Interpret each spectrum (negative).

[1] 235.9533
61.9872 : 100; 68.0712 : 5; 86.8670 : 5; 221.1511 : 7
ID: Reads as inorganic or metal-containing ion. Estimated probability 0.65. Retention time: 14.4 min. Collision energy 35.

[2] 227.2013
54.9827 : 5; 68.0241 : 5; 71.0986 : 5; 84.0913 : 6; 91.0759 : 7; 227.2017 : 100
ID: Best ion formula, uncertain: C14H27O2-. The spectrum may be mixed. Retention time: 14.3 min. Collision energy 35.

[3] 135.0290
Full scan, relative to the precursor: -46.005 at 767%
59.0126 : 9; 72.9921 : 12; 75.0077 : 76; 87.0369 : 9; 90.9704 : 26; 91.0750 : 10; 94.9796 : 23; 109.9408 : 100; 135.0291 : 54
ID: Neutral losses: C2H4O2 to 75.0077. Low-mass fragments fit 75.0077 C2H3O3-, 72.9921 C2HO3-, 59.0126 C2H3O2-. No confident formula. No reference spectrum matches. Retention time: 14.4 min. Collision energy 35.

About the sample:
Species: Mus musculus
Acquired on: Thermo Q Exactive Orbitrap
Study design: Primary NK cells from human blood and mouse spleen were profiled by metabolomics either freshly isolated or after 3 days of IL-2/IL-15 culture. The design compares naive and cytokine-activated NK cells.
Run details: material: primary NK cells from spleen; treatment: IL-2 and IL-15 stimulation
Dataset: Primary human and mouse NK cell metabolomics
